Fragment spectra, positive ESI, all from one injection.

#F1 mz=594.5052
121.0978 (int. 384)
147.0651 (int. 352)
149.1397 (int. 426)
264.2677 (int. 425) <C18H34N+>
297.2453 (int. 4628) <C21H31N+•>
299.2594 (int. 1256) <C18H35O3+>
335.2458 (int. 1010) <C20H33NO3+•>
337.2724 (int. 3481) <C21H37O3+>
337.2916 (int. 2263)
559.4697 (int. 9999)
576.5629 (int. 418)
577.4862 (int. 2442) <C36H65O5+>
577.5354 (int. 419)
594.5051 (int. 4875) <precursor>
Assignment: The ion is C36H68NO5+. Likely class: Glycerolipids. Confidence 1.00. Eluted at 6.9 min.

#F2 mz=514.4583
86.0984 (int. 559)
165.0921 (int. 9999) <C10H13O2+>
429.3680 (int. 4506)
497.4334 (int. 1512) <C34H57O2+>
514.4618 (int. 6337) <precursor>
Assignment: Ion formula probably C34H60NO2+. This scan alone may not settle the call. Confidence 0.76. Eluted at 8.2 min.

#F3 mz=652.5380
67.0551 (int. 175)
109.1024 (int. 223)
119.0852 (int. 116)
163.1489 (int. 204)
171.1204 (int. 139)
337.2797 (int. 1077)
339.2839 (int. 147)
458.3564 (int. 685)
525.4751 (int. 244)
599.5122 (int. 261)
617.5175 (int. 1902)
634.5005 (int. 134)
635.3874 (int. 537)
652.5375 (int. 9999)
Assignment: By mass alone: 163.1489 C12H19+, 119.0852 C9H11+, 67.0551 C5H7+. Eluted at 5.6 min.

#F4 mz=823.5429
338.2190 (int. 173)
339.2893 (int. 5893) <C21H39O3+>
387.2882 (int. 2973) <C25H39O3+>
638.5199 (int. 427)
651.5366 (int. 1814)
682.4677 (int. 181)
736.4280 (int. 878)
741.5427 (int. 307) <C42H78O8P+>
741.5670 (int. 220)
763.4675 (int. 439)
764.4982 (int. 359)
787.5386 (int. 243)
805.5419 (int. 812) <C46H78O9P+>
823.5527 (int. 9999) <precursor>
Assignment: Likely formula C46H79O10P ([M+H]+, ion C46H80O10P+). Likely class: Glycerophospholipids. Confidence 0.86. Eluted at 5.5 min.

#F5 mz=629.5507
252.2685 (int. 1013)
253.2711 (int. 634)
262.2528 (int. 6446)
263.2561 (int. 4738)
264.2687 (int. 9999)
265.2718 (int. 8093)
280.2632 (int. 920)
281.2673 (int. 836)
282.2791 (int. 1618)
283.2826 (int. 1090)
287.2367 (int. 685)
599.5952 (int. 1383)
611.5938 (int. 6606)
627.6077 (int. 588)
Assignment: Ion formula probably C37H74NO6+. The selected precursor is its M+1 isotope peak. Eluted at 8.1 min.

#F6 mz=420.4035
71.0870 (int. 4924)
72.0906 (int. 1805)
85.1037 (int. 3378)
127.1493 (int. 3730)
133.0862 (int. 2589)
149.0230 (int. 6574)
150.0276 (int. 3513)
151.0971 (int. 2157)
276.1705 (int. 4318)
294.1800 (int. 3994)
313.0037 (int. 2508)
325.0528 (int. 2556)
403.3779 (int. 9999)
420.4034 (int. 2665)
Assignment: Likely formula C24H50O4 ([M+NH4]+, ion C24H54NO4+). Eluted at 4.7 min.

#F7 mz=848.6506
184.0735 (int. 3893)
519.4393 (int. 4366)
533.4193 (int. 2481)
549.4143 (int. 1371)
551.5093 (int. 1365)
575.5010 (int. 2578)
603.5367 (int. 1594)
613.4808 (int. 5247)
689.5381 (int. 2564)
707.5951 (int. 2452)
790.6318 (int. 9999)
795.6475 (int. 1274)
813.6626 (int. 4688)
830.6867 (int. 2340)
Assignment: Ion formula probably C50H91NO7P+. This spectrum alone may not be enough to confirm it. Eluted at 7.7 min.

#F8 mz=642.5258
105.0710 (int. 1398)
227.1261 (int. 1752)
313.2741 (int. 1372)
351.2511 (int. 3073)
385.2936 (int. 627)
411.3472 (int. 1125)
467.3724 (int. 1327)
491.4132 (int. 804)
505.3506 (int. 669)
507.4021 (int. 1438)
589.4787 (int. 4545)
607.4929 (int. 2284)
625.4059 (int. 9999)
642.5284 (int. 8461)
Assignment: Ion formula probably C37H72NO7+. This scan alone may not settle the call. Eluted at 4.9 min.

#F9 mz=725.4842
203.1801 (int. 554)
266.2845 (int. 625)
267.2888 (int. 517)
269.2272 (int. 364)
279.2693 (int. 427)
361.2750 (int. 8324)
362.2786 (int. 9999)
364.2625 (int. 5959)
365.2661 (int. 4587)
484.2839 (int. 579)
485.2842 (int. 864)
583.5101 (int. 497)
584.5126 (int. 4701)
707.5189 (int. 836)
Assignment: Formula candidates: C39H70N2O8P+ (score 0.08, explains 88%). Eluted at 6.7 min.

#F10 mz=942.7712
443.9488 (int. 351)
445.3678 (int. 9999) <C29H49O3+>
463.3694 (int. 538)
480.3999 (int. 1861)
480.4272 (int. 304)
831.4621 (int. 320)
924.5624 (int. 507)
925.7392 (int. 1099)
942.7623 (int. 341)
Assignment: Likely formula C29H50O4 ([2M+NH4]+, ion C58H104NO8+). This ion alone may not settle the call. Confidence 0.71. Eluted at 5.1 min.

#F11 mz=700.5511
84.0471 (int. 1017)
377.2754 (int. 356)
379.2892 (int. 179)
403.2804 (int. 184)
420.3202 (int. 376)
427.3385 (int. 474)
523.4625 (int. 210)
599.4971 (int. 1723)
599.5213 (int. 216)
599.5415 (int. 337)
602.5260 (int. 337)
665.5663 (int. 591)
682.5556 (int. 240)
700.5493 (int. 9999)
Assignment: Ion formula probably C43H74NO6+. This scan alone may not settle the call. Eluted at 7.5 min.

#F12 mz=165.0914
67.0570 (int. 890)
69.0720 (int. 210)
77.0420 (int. 555)
79.0571 (int. 511)
91.0567 (int. 314)
107.0498 (int. 946) <C7H7O+>
109.1034 (int. 766)
117.0744 (int. 219)
119.0869 (int. 414)
121.0643 (int. 195) <C8H9O+>
122.0729 (int. 1294) <C8H10O+•>
135.0786 (int. 529)
137.0964 (int. 2597) <C9H13O+>
165.0908 (int. 9999) <precursor>
Assignment: Ion formula probably C10H13O2+. This spectrum alone may not be enough to confirm it. Confidence 0.67. Eluted at 6.0 min.

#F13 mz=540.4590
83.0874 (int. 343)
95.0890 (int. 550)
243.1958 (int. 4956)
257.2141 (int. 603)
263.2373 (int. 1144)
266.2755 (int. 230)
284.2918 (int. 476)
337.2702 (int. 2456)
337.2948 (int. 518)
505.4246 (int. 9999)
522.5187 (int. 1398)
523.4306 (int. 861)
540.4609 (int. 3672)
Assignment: Losses from the precursor: H2O + NH3 to 505.4246. Formula candidates: C32H62NO5+ (score 0.31, explains 50%). Eluted at 6.1 min.

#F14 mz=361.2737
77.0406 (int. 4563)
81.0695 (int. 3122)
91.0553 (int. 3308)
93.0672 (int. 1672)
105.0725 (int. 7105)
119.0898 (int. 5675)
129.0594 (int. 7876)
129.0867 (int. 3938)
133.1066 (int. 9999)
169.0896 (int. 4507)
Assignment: By mass alone: 91.0553 C7H7+, 81.0695 C6H9+. Often a marker: 91.0553 (benzyl or tropylium); isomers are possible. Eluted at 6.7 min.

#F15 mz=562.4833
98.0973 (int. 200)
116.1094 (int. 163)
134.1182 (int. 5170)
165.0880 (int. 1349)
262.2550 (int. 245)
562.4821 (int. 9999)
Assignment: By mass alone: 134.1182 C6H16NO2+. Formula candidates: C35H64NO4+ (score 0.49, explains 57%). Eluted at 6.0 min.

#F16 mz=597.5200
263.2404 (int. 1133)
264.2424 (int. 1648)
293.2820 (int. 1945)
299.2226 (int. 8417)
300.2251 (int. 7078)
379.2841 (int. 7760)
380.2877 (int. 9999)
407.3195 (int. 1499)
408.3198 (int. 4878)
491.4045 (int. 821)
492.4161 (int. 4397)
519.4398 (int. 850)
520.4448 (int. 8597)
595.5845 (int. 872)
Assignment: Not annotated. Eluted at 6.9 min.

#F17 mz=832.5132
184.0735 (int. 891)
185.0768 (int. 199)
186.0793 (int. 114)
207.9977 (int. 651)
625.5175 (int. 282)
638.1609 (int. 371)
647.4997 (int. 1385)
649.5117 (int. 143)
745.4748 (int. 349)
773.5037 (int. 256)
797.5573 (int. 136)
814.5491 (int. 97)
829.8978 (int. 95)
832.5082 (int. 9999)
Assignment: The ion is C44H76NNaO10P+. Eluted at 5.7 min.

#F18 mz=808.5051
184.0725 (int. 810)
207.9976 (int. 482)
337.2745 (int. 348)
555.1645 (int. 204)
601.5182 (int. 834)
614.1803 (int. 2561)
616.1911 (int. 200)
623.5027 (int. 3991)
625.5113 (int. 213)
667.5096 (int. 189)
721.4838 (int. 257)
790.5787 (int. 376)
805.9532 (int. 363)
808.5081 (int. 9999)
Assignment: The ion is C44H75NO10P+. Eluted at 5.6 min.

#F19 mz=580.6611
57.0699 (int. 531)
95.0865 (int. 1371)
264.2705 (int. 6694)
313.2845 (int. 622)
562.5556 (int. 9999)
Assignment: By mass alone: 95.0865 C7H11+, 57.0699 C4H9+. Eluted at 7.1 min.

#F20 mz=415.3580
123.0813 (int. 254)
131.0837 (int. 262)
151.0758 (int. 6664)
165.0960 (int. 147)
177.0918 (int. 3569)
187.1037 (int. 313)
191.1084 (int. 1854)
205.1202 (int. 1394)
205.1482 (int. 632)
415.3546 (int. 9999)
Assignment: Formula candidates: C28H47O2+ (score 0.53, explains 51%). If C28H47O2+: main product ions: 177.0918 C11H13O2+, 151.0758 C9H11O2+. Eluted at 7.2 min.

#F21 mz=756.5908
129.0625 (int. 379)
143.0884 (int. 639)
184.0728 (int. 4304) <C5H15NO4P+>
188.1407 (int. 366)
203.1782 (int. 523)
292.3013 (int. 1631) <C20H38N+>
330.2859 (int. 485)
361.2710 (int. 5801)
390.2776 (int. 3667)
464.3070 (int. 1439)
615.5300 (int. 9999)
627.5309 (int. 418)
627.5524 (int. 502)
713.4976 (int. 357)
Assignment: Ion formula probably C43H83NO7P+. Likely class: Glycerophospholipids. Confidence 0.61. Eluted at 6.8 min.

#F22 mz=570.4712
252.2653 (int. 1257)
264.2678 (int. 9999) <C18H34N+>
271.1845 (int. 289)
282.2748 (int. 1340)
381.3003 (int. 1778) <C23H41O4+>
493.4259 (int. 389)
570.4689 (int. 1621) <precursor>
Assignment: Ion formula probably C33H64NO6+. This scan alone may not settle the call. Confidence 0.69. Eluted at 6.8 min.

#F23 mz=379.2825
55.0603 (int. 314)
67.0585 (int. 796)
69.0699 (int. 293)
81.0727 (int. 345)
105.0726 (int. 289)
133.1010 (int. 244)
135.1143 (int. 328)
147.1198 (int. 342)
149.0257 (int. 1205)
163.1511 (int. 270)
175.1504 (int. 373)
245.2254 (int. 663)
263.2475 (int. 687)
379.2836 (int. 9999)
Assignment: Ion formula probably C21H40NaO4+. This ion alone may not settle the call. Eluted at 7.8 min.

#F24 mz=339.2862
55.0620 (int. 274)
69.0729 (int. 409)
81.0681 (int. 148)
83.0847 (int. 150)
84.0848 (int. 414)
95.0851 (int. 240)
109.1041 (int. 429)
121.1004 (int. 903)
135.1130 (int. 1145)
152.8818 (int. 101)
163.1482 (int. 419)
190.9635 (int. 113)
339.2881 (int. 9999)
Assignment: By mass alone: 135.1130 C5H15N2O2+, 95.0851 C7H11+. Eluted at 5.5 min.

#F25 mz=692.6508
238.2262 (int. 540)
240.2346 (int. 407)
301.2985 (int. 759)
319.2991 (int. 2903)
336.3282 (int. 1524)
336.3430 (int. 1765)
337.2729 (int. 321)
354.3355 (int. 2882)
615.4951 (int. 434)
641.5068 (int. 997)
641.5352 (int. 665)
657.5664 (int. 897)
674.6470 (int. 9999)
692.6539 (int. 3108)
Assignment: Formula candidates: C44H86NO4+ (score 0.32, explains 60%). Eluted at 7.7 min.

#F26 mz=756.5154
184.0744 (int. 238) <C5H15NO4P+>
266.2866 (int. 270)
357.2529 (int. 250)
364.2611 (int. 439) <C18H39NO4P+>
375.2515 (int. 795) <C23H35O4+>
393.2648 (int. 723) <C23H37O5+>
509.1876 (int. 242)
597.4828 (int. 384)
598.3914 (int. 646)
615.4966 (int. 2353) <C39H67O5+>
621.3053 (int. 1100)
696.2220 (int. 327)
738.5074 (int. 892) <C41H73NO8P+>
756.5195 (int. 9999) <precursor>
Assignment: Ion formula probably C41H75NO9P+. Likely class: Glycerophospholipids. Confidence 0.76. Eluted at 4.7 min.

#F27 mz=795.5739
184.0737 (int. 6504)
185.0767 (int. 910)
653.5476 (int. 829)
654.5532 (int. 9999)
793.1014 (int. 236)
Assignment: Ion formula probably C45H81NO8P+. The selected precursor is its M+1 isotope peak. Confidence 0.66. Eluted at 7.0 min.

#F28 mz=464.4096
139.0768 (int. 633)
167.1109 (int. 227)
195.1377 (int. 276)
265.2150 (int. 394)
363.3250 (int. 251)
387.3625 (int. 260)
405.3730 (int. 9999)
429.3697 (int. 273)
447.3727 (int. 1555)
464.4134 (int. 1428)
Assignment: Formula candidates: C29H54NO3+ (score 0.80, explains 63%). The first would be C29H53NO3 as [M+H]+. Eluted at 7.1 min.

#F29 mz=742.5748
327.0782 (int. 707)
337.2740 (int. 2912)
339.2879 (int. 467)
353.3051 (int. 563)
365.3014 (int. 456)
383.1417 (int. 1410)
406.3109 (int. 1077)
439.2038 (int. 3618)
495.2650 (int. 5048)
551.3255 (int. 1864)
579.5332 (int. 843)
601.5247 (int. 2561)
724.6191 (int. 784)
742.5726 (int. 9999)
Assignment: Ion formula probably C42H81NO7P+. This scan alone may not settle the call. Eluted at 7.6 min.

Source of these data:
Organism listed for the study: Homo sapiens/Rattus norvegicus
This injection: method: QTOF positive mode
Title: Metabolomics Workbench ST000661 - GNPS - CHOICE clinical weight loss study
